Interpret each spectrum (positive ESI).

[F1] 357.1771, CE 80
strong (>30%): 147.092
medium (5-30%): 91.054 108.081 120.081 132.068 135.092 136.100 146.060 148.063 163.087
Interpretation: Ion formula C15H25N4O6+; adduct and structure open. This scan alone may not settle the call.
Assigned peaks: 163.087 C9H11N2O+; 148.063 C8H8N2O+•; 147.092 C9H11N2+; 146.060 C9H8NO+; 136.100 C8H12N2+•; 135.092 C8H11N2+; 132.068 C8H8N2+•; 120.081 C8H10N+; 108.081 C7H10N+; 91.054 C7H7+

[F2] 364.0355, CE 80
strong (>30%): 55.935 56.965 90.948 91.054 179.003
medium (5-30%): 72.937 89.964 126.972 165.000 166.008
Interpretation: By mass alone: 91.054 C7H7+. Often a marker: 91.054 (benzyl or tropylium); isomers are possible.

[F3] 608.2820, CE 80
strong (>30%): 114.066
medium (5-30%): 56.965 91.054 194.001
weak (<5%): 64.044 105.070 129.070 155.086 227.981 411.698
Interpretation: By mass alone: 114.066 C4H8N3O+, 91.054 C7H7+. Often a marker: 91.054 (benzyl or tropylium); isomers are possible.

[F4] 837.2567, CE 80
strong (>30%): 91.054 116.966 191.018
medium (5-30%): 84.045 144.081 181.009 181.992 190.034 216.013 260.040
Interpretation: By mass alone: 144.081 C10H10N+, 91.054 C7H7+, 84.045 C4H6NO+. Often a marker: 91.054 (benzyl or tropylium), 84.045 (glutamate or glutamine fragment); isomers are possible.

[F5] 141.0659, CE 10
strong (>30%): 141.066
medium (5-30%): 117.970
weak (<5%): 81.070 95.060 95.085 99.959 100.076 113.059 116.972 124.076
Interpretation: Ion C6H9N2O2+, likely [M+H]+ of C6H8N2O2; structure open.

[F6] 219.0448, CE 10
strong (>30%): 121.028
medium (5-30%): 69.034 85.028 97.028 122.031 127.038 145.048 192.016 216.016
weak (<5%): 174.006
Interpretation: By mass alone: 85.028 C4H5O2+, 69.034 C4H5O+.

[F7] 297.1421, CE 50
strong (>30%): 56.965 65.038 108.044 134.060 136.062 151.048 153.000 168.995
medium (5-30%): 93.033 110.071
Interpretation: By mass alone: 136.062 C5H6N5+, 110.071 C5H8N3+, 93.033 C6H5O+, 65.038 C5H5+. Often a marker: 136.062 (protonated adenine), 110.071 (histidine immonium); isomers are possible.

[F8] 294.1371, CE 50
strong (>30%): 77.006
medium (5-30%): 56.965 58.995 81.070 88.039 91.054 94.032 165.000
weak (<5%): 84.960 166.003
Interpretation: Candidate ion formulas, none certain: C12H24NO5S+ (60% of fragment height). By mass alone: 91.054 C7H7+, 88.039 C3H6NO2+, 81.070 C6H9+.

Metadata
Study organism: Homo sapiens
Study: Recurrent unidentified spectra of human urine (consensus spectra)
